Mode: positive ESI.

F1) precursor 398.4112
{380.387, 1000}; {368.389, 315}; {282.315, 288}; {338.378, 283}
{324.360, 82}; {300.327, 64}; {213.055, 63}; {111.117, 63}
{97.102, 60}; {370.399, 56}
By mass alone: 111.117 C8H15+, 97.102 C7H13+. No confident formula. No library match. RT 2844 s.

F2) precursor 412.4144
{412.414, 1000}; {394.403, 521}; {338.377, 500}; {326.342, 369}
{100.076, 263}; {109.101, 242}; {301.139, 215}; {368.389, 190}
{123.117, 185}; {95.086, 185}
Ion formula probably C26H54NO2+. This scan alone may not settle the call. RT 2850 s.
Fragment ions: m/z 95.086 C7H11+ | m/z 100.076 C5H10NO+ | m/z 109.101 C8H13+ | m/z 123.117 C9H15+ | m/z 326.342 C21H44NO+ (loss of C5H10O) | m/z 338.377 C23H48N+ (loss of C3H6O2) | m/z 368.389 C24H50NO+ (loss of C2H4O) | m/z 394.403 C26H52NO+ (loss of H2O) | m/z 412.414 C26H54NO2+ (precursor)

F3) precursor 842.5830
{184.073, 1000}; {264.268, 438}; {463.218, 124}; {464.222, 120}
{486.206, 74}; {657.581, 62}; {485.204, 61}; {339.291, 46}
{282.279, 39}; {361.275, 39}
Ion formula probably C46H85NO10P+. This scan alone may not settle the call. RT 2852 s.
Fragment ions: m/z 184.073 C5H15NO4P+ | m/z 264.268 C18H34N+ | m/z 339.291 C21H39O3+ | m/z 657.581 C43H77O4+

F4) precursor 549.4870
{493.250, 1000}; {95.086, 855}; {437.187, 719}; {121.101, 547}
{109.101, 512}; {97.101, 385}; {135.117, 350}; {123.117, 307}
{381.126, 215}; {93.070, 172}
Ion formula probably C35H65O4+. RT 2853 s.
Fragment ions: m/z 93.070 C7H9+ | m/z 95.086 C7H11+ | m/z 97.101 C7H13+ | m/z 109.101 C8H13+ | m/z 121.101 C9H13+ | m/z 123.117 C9H15+ | m/z 135.117 C10H15+

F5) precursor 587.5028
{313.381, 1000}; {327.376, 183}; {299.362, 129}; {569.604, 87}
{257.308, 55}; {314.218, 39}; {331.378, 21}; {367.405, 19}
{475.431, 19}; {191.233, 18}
Ion formula probably C38H67O4+. This scan alone may not settle the call. Some main peaks are unassigned, so the spectrum may be mixed. RT 2864 s.

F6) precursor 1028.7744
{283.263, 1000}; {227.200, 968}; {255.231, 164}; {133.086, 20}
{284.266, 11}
Ion formula probably C54H110NO16+. RT 2876 s.
Candidates for C54H106O16 [M+NH4]+, with the chance of each: CCCCCCCCCCCCCCCC(=O)OCCOCCOCCOCCOCCOCCOCCOCCOCCOCCOCCOCCOCCOC(=O)CCCCCCCCCCC (in silico) (0.21) | not listed (0.79)
Fragment ions: m/z 227.200 C14H27O2+ | m/z 255.231 C16H31O2+ | m/z 283.263 C18H35O2+

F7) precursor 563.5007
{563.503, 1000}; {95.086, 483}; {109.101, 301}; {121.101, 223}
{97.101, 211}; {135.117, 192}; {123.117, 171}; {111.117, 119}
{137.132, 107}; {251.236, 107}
Ion formula probably C36H67O4+. RT 2882 s.
Fragment ions: m/z 95.086 C7H11+ | m/z 97.101 C7H13+ | m/z 109.101 C8H13+ | m/z 111.117 C8H15+ | m/z 121.101 C9H13+ | m/z 123.117 C9H15+ | m/z 135.117 C10H15+ | m/z 137.132 C10H17+ | m/z 251.236 C17H31O+ | m/z 563.503 C36H67O4+ (precursor)

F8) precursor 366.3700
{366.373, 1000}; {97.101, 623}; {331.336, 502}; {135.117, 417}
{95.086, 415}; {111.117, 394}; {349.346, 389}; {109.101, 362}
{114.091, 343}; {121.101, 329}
Ion formula probably C24H48NO+. This scan alone may not settle the call. RT 2886 s.
Fragment ions: m/z 95.086 C7H11+ | m/z 97.101 C7H13+ | m/z 109.101 C8H13+ | m/z 111.117 C8H15+ | m/z 114.091 C6H12NO+ | m/z 121.101 C9H13+ | m/z 135.117 C10H15+ | m/z 331.336 C24H43+ (loss of H2O + NH3) | m/z 349.346 C24H45O+ (loss of NH3) | m/z 366.373 C24H48NO+ (precursor)

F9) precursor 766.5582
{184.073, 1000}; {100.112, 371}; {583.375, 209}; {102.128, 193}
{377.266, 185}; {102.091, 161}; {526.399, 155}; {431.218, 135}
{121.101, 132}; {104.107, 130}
Ion formula probably C40H81NO10P+. RT 2894 s.
Fragment ions: m/z 121.101 C9H13+ | m/z 184.073 C5H15NO4P+ | m/z 377.266 C23H37O4+

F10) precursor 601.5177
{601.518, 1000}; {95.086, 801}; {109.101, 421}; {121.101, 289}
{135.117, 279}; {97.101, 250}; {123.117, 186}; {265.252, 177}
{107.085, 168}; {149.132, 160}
Likely formula C39H70O5 ([M+H-H2O]+, ion C39H69O4+). RT 2898 s.
Fragment ions: m/z 95.086 C7H11+ | m/z 97.101 C7H13+ | m/z 107.085 C8H11+ | m/z 109.101 C8H13+ | m/z 121.101 C9H13+ | m/z 123.117 C9H15+ | m/z 135.117 C10H15+ | m/z 149.132 C11H17+ | m/z 265.252 C18H33O+ | m/z 601.518 C39H69O4+ (precursor)

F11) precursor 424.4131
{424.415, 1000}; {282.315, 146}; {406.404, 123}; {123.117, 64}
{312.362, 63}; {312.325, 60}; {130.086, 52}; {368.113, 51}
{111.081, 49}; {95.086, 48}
Ion formula probably C27H54NO2+. This scan alone may not settle the call. RT 2904 s.
Fragment ions: m/z 95.086 C7H11+ | m/z 111.081 C7H11O+ | m/z 123.117 C9H15+ | m/z 130.086 C6H12NO2+ | m/z 282.315 C19H40N+ | m/z 312.325 C20H42NO+ | m/z 312.362 C21H46N+ | m/z 406.404 C27H52NO+ (loss of H2O) | m/z 424.415 C27H54NO2+ (precursor)

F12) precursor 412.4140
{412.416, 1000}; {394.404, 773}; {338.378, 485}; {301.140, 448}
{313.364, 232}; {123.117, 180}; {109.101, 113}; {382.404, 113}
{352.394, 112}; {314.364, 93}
Likely formula C26H53NO2 ([M+H]+, ion C26H54NO2+). RT 2910 s.
Fragment ions: m/z 109.101 C8H13+ | m/z 123.117 C9H15+ | m/z 338.378 C23H48N+ (loss of C3H6O2) | m/z 352.394 C24H50N+ (loss of C2H4O2) | m/z 382.404 C25H52NO+ (loss of CH2O) | m/z 394.404 C26H52NO+ (loss of H2O) | m/z 412.416 C26H54NO2+ (precursor)

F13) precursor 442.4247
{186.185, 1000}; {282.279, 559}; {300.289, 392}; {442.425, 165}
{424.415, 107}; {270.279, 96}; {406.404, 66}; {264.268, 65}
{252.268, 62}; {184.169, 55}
Probably Cer 27:0;O2, C27H55NO3, as [M+H]+. RT 2913 s.
Fragment ions: m/z 184.169 C11H22NO+ | m/z 186.185 C11H24NO+ | m/z 252.268 C17H34N+ | m/z 270.279 C17H36NO+ | m/z 282.279 C18H36NO+ | m/z 300.289 C18H38NO2+ | m/z 406.404 C27H52NO+ (loss of 2 H2O) | m/z 424.415 C27H54NO2+ (loss of H2O) | m/z 442.425 C27H56NO3+ (precursor)

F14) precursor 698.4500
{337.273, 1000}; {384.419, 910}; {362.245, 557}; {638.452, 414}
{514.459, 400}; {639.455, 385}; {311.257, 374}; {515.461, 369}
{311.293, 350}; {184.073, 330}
No confident formula. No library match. RT 2917 s.

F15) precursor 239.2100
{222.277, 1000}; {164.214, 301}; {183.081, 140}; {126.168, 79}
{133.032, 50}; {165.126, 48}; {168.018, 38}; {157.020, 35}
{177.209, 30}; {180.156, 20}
Ion formula C14H27N2O+; adduct and structure open. This scan alone may not settle the call. Some main peaks are unassigned, so the spectrum may be mixed. RT 2919 s.

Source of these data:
Species: Homo sapiens
Instrument: LTQ Orbitrap Velos
Sample: treatment: mock infection; time: 48 h; material: primary human airway epithelial cells; method: lipidomics LC-MS/MS positive mode, HSS T3 column, LTQ Orbitrap Velos
Project: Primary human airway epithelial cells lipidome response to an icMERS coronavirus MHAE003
